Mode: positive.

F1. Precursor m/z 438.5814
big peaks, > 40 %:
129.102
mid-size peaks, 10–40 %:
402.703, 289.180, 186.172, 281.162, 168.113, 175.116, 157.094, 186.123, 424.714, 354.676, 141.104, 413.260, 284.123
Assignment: Low-mass fragments fit 141.104 C7H13N2O+. No formula scored well. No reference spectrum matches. tR 161 s.

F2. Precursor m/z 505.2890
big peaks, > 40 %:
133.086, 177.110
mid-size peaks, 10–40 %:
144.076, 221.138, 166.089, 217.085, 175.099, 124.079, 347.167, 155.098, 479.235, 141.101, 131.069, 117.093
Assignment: Low-mass fragments fit 117.093 C6H13O2+. No formula scored well. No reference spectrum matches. tR 283 s.

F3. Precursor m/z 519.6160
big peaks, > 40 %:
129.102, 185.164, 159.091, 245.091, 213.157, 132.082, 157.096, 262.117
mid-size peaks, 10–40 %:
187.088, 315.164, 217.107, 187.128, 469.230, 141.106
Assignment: Low-mass fragments fit 132.082 C9H10N+. No formula scored well. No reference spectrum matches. tR 216 s.

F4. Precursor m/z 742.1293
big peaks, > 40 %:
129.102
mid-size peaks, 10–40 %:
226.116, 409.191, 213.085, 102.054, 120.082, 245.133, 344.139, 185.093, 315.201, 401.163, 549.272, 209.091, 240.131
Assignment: Low-mass fragments fit 120.082 C8H10N+, 102.054 C4H8NO2+. Commonly read as 120.082 (phenylalanine immonium), though other structures fit. No formula scored well. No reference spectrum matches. tR 221 s.

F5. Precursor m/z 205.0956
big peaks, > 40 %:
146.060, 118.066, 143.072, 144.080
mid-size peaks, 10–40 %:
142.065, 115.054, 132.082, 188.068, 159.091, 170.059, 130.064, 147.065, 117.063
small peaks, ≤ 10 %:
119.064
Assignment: [M+H]+ of C11H12N2O2, probably Tryptophan, NC(Cc1c[nH]c2ccccc12)C(=O)O. (p = 0.71). tR 50 s.
Possible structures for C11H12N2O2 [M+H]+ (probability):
  0.71 Tryptophan, NC(Cc1c[nH]c2ccccc12)C(=O)O
  0.29 not listed
Fragment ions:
  m/z 159.091 C10H11N2+ tryptophan immonium
  m/z 146.060 C9H8NO+ (loss of C2H5NO)
  m/z 144.080 C10H10N+ (loss of CH3NO2)
  m/z 142.065 C10H8N+ (loss of CH5NO2)
  m/z 132.082 C9H10N+ (loss of C2H3NO2)
  m/z 130.064 C9H8N+ indolylmethyl (quinolinium)
  m/z 118.066 C8H8N+ (loss of C3H5NO2)
  m/z 115.054 C9H7+ (loss of C2H6N2O2)

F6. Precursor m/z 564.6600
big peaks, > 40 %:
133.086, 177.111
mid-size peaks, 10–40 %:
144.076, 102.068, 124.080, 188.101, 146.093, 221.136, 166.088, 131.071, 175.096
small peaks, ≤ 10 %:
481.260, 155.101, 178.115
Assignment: Low-mass fragments fit 144.076 C5H10N3O2+. No formula scored well. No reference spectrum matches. tR 327 s.

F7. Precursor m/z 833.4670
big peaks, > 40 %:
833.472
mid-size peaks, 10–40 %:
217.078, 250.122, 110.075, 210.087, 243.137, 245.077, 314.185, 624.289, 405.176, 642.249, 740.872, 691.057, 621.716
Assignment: Ion formula probably C36H74NaO19+. This ion alone may not settle the call. tR 267 s.

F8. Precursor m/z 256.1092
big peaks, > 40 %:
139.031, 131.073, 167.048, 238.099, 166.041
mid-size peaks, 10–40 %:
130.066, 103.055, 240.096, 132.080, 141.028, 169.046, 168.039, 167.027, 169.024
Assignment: [M+H]+ of C13H18ClNO2, probably Radafaxine, CC1NC(C)(C)COC1(O)c1cccc(Cl)c1. (p = 0.77). tR 208 s.
Possible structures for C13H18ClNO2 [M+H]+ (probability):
  0.77 Radafaxine, CC1NC(C)(C)COC1(O)c1cccc(Cl)c1
  0.12 hydroxybupropion, CC(NC(C)(C)CO)C(=O)c1cccc(Cl)c1
  0.04 2-(4-chlorophenyl)-3,5,5-trimethylmorpholin-2-ol, CC1NC(C)(C)COC1(O)c1ccc(Cl)cc1
  0.07 not listed
Fragment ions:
  m/z 238.099 C13H17ClNO+ (loss of H2O)
  m/z 167.027 C9H8ClO+ (loss of C4H11NO)
  m/z 166.041 C9H9ClN+ (loss of C4H10O2)
  m/z 139.031 C8H8Cl+ (loss of C5H11NO2)
  m/z 132.080 C9H10N+ (loss of C4H9ClO2)
  m/z 130.066 C9H8N+ (loss of C4H11ClO2)
  m/z 103.055 C8H7+ (loss of C5H12ClNO2)

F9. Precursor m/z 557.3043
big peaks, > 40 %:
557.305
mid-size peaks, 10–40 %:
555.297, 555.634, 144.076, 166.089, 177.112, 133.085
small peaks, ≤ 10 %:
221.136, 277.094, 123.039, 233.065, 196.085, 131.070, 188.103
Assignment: Ion formula probably C30H46NaO8+. tR 323 s.

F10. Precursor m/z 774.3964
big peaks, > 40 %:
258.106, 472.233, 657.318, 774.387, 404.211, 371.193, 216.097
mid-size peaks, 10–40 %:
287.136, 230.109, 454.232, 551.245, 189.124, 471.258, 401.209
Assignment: No formula scored well. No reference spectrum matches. tR 208 s.

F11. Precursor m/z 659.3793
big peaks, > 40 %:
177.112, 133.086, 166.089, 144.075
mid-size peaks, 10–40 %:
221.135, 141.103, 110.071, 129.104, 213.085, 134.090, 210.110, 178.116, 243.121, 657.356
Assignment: Low-mass fragments fit 141.103 C7H13N2O+. No formula scored well. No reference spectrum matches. tR 307 s.

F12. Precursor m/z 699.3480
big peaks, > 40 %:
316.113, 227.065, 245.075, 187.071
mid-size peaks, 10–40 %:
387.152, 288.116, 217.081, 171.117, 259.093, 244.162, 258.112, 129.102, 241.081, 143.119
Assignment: Low-mass fragments fit 171.117 C13H15+, 143.119 C7H15N2O+. No formula scored well. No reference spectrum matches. tR 220 s.

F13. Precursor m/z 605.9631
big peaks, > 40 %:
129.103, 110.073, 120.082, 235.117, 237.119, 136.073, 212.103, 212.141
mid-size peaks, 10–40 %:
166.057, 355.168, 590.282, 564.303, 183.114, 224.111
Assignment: Low-mass fragments fit 129.103 C6H13N2O+. No formula scored well. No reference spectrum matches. tR 289 s.

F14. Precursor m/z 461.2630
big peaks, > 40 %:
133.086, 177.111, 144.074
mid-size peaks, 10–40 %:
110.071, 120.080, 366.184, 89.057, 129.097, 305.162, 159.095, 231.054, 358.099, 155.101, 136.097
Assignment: Low-mass fragments fit 136.097 C5H14NO3+. No formula scored well. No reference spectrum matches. tR 275 s.

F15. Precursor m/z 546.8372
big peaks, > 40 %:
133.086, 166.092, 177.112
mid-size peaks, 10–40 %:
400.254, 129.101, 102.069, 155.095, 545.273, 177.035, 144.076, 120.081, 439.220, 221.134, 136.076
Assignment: Low-mass fragments fit 120.081 C8H10N+. Commonly read as 120.081 (phenylalanine immonium), though other structures fit. No formula scored well. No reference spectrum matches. tR 292 s.

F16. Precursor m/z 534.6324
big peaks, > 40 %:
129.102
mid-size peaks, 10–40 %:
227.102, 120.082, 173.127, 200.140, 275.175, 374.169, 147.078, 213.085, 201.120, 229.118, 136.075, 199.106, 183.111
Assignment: Low-mass fragments fit 120.082 C8H10N+. Commonly read as 120.082 (phenylalanine immonium), though other structures fit. No formula scored well. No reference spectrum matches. tR 264 s.

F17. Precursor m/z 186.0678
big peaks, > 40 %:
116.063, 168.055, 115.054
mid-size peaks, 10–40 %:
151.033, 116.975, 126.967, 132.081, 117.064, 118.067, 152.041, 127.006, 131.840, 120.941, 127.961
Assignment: Ion formula C9H13ClNO+; adduct and structure open. Possibly formed in the source. tR 259 s.

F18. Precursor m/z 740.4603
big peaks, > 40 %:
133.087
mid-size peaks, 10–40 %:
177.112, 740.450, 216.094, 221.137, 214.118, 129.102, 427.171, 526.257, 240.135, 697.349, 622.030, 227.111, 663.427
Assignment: Ion formula probably C32H70NO17+. A better scan would help confirm this. tR 255 s.

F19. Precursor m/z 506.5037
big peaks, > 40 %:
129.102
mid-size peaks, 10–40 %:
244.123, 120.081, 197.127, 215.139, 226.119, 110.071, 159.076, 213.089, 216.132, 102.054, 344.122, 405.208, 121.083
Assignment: Low-mass fragments fit 120.081 C8H10N+, 102.054 C4H8NO2+. Commonly read as 120.081 (phenylalanine immonium), though other structures fit. No formula scored well. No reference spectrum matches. tR 250 s.

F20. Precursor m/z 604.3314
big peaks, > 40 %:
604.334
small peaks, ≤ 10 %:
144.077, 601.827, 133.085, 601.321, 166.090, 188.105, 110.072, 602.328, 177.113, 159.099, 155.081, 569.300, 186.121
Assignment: Precursor loses H2O + NH3 to 569.300. No formula scored well. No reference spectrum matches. tR 297 s.

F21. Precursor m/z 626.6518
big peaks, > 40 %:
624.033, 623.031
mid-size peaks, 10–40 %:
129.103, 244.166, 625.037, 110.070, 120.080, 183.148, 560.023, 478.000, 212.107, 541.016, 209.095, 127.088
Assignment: Low-mass fragments fit 129.103 C6H13N2O+. No formula scored well. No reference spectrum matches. tR 269 s.

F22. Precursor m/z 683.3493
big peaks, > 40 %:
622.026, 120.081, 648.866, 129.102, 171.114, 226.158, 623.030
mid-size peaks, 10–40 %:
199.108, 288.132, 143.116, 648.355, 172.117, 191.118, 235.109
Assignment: Low-mass fragments fit 120.081 C8H10N+. Commonly read as 120.081 (phenylalanine immonium), though other structures fit. No formula scored well. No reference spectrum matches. tR 303 s.

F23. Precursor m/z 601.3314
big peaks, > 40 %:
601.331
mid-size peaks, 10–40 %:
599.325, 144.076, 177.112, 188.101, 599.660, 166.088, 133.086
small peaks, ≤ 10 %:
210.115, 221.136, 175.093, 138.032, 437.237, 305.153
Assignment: Low-mass fragments fit 144.076 C5H10N3O2+. No formula scored well. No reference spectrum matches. tR 330 s.

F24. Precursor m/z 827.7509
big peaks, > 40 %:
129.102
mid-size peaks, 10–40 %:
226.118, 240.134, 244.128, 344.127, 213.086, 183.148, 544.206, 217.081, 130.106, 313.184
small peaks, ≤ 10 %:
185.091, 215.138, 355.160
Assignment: No formula scored well. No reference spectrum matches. tR 226 s.

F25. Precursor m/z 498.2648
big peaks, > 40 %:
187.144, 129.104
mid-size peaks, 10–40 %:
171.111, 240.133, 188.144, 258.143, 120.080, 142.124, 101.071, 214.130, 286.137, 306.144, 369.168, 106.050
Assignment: Low-mass fragments fit 129.104 C6H13N2O+, 106.050 C3H8NO3+, 101.071 C4H9N2O+. No formula scored well. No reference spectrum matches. tR 188 s.

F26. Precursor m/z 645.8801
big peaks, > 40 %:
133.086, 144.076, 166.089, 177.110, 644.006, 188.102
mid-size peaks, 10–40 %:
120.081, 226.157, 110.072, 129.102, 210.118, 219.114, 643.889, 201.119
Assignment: Low-mass fragments fit 144.076 C5H10N3O2+, 120.081 C8H10N+. Commonly read as 120.081 (phenylalanine immonium), though other structures fit. No formula scored well. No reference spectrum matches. tR 304 s.

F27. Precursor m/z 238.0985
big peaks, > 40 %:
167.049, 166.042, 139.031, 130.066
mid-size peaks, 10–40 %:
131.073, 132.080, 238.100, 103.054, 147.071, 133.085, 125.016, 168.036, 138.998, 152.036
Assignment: Ion formula C13H17ClNO+; adduct and structure open. tR 208 s.

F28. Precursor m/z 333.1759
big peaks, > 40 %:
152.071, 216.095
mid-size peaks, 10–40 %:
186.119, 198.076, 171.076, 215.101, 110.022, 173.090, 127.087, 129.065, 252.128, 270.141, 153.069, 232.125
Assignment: Ion C13H25N4O6+, likely [M+H]+ of C13H24N4O6; structure open. A better scan would help confirm this. (p = 0.84). tR 27 s.
Possible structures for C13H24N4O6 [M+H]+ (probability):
  0.41 Thr-Asn-Val, CC(C)C(NC(=O)C(CC(N)=O)NC(=O)C(N)C(C)O)C(=O)O
  0.59 not listed
Fragment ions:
  m/z 215.101 C9H15N2O4+ (loss of C4H10N2O2)
  m/z 198.076 C9H12NO4+ (loss of C4H13N3O2)
  m/z 171.076 C7H11N2O3+ (loss of C6H14N2O3)
  m/z 152.071 C8H10NO2+ (loss of C5H15N3O4)
  m/z 127.087 C6H11N2O+

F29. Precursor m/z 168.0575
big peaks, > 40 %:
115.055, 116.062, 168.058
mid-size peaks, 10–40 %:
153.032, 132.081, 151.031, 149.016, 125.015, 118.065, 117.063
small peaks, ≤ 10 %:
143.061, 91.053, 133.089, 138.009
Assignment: Ion formula C9H11ClN+; adduct and structure open. Possibly formed in the source. tR 258 s.

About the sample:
Organism or sample type: Homo sapiens
Acquired on: maXis
Preparation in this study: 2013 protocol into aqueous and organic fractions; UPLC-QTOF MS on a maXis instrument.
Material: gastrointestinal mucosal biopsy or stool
Method: aqueous extract, maXis
Dataset: Human dataset
